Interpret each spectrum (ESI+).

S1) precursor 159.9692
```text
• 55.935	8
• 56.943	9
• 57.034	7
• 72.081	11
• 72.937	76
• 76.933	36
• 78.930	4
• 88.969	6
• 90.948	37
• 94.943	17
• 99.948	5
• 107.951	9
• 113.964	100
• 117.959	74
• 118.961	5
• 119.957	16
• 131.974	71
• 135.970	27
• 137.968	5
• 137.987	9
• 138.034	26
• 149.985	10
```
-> Likely inorganic or metal-containing ion. RT 181 s.

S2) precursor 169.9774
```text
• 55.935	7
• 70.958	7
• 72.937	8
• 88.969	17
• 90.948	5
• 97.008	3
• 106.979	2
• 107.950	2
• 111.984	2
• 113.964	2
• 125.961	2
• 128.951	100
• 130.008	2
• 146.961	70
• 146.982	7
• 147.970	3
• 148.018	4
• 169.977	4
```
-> Likely inorganic or metal-containing ion. RT 168 s.

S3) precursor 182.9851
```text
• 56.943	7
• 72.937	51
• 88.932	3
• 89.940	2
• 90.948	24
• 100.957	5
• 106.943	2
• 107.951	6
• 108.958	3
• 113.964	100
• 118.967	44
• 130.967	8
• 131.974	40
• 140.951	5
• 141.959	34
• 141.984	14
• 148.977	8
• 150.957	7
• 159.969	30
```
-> Likely inorganic or metal-containing ion. RT 185 s.

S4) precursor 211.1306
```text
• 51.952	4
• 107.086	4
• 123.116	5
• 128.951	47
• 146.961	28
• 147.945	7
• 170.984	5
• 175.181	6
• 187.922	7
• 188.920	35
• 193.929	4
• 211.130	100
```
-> Likely inorganic or metal-containing ion. A better scan would help confirm this. RT 168 s.

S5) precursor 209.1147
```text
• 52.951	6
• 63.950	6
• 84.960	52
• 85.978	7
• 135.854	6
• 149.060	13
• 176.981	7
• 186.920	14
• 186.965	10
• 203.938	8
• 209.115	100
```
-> Ion formula probably C10H18NaO3+. This spectrum alone may not be enough to confirm it. RT 172 s.

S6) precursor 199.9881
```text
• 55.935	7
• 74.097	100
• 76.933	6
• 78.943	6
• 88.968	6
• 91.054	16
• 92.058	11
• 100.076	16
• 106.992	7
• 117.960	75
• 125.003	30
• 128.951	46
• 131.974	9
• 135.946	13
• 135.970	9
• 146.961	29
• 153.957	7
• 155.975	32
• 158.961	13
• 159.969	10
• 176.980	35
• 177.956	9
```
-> Likely inorganic or metal-containing ion. RT 181 s.

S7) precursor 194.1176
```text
• 58.066	20 (C3H8N+)
• 70.942	5
• 71.952	8
• 107.049	3 (C7H7O+ (loss of C4H9NO))
• 111.968	22
• 112.966	2
• 112.978	3
• 129.979	9
• 130.989	2
• 135.044	66 (C8H7O2+ (loss of C3H9N))
• 136.048	2
• 148.977	2
• 194.118	100 (C11H16NO2+ precursor)
```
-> Ion C11H16NO2+, likely [M]+ of C11H16NO2; structure open. RT 186 s.
Ranked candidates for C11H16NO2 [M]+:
  (4-carboxyphenyl)methyl-trimethylazanium, C[N+](C)(C)Cc1ccc(C(=O)O)cc1 (0.48)
  (3-carboxyphenyl)methyl-trimethylazanium, C[N+](C)(C)Cc1cccc(C(=O)O)c1 (0.03)
  other (0.49)

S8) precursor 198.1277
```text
• 74.097	12
• 74.938	3
• 91.054	100 (C7H7+)
• 92.058	2
• 100.076	2
• 106.066	2
• 106.992	3
• 113.964	6
• 115.964	29
• 116.962	4
• 125.003	10
• 133.975	13
• 134.972	2
• 158.003	2
• 174.985	21
• 181.102	3
• 198.127	10 (C14H16N+ precursor)
```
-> Ion formula C14H16N+; adduct and structure open. Likely class: Benzene and substituted derivatives. A better scan would help confirm this. RT 168 s.

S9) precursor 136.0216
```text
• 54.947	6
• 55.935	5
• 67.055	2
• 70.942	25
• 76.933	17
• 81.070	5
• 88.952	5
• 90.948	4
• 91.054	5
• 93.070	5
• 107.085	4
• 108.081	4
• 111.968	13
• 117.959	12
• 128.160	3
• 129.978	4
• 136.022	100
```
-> Likely inorganic or metal-containing ion. RT 173 s.

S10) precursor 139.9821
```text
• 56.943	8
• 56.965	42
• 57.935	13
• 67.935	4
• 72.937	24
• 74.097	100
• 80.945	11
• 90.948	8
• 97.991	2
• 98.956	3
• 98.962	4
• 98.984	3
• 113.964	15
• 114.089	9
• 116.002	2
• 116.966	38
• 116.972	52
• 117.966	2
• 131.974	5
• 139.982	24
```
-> Likely inorganic or metal-containing ion. RT 189 s.

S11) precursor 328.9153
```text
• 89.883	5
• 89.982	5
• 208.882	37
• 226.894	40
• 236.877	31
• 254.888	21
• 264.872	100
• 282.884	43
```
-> Likely inorganic or metal-containing ion. RT 186 s.

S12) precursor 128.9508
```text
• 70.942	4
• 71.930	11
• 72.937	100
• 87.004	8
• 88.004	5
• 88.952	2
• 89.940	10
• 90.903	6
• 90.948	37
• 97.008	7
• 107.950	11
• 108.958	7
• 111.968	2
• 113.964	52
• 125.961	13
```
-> Likely inorganic or metal-containing ion. RT 167 s.

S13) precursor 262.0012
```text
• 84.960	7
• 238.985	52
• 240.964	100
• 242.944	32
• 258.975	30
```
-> Likely inorganic or metal-containing ion. RT 176 s.

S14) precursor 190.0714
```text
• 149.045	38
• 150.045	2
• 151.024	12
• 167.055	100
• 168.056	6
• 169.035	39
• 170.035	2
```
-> Likely siloxane background ion. RT 175 s.

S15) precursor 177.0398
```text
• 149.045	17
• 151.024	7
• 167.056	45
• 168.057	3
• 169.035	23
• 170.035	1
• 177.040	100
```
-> Likely siloxane background ion. RT 175 s.

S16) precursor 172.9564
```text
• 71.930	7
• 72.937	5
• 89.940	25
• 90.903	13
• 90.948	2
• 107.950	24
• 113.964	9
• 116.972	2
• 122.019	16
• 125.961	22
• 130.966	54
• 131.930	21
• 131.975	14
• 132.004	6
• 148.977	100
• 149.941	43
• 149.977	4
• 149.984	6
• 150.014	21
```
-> Likely inorganic or metal-containing ion. RT 164 s.

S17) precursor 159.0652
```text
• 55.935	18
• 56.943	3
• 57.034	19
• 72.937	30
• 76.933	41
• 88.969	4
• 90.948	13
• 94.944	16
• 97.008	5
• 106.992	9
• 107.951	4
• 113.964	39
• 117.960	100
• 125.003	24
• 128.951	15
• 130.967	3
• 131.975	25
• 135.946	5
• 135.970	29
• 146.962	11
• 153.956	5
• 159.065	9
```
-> Ion formula probably C7H11O4+. A better scan would help confirm this. Much of the strong signal is not assigned to this ion. RT 179 s.

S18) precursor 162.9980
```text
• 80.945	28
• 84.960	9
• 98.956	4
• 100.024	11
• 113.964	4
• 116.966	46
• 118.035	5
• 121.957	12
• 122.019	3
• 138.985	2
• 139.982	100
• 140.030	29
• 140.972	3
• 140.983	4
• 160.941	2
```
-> Likely inorganic or metal-containing ion. RT 188 s.

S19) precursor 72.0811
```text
• 55.055	75 (C4H7+ (loss of NH3))
• 55.935	23
• 56.050	2
• 57.058	28
• 72.081	100 (C4H10N+ precursor)
```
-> Ion C4H10N+, likely [M+H]+ of C4H9N; structure open. RT 179 s.
Ranked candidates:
  Pyrrolidine, C1CCNC1 as [M+H]+ (0.38)
  1-amino-2-methylpropan-2-ol, CC(C)(O)CN as [M+H-H2O]+ (0.05)
  other (0.57)

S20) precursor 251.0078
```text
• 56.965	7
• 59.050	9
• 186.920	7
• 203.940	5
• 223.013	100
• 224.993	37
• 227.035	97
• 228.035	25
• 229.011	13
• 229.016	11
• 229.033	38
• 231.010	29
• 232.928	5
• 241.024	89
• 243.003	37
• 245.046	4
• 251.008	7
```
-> Losses from the precursor: CO to 223.013. RT 176 s.

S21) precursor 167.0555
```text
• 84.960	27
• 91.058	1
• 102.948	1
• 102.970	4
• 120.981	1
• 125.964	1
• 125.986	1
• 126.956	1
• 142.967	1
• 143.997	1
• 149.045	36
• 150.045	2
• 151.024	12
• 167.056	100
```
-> Losses from the precursor: H2O to 149.045. RT 175 s.

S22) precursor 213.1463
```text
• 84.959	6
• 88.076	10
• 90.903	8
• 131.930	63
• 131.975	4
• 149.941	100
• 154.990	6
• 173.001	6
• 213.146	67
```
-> Likely inorganic or metal-containing ion. RT 177 s.

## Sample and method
Mass spectrometer: Q Exactive
Sample: run type: standard; material: Sigma chemical standard mixture; method: C18 reversed-phase UHPLC, Q Exactive, LC-MS/MS
Data set: ONR - Primary - Standards
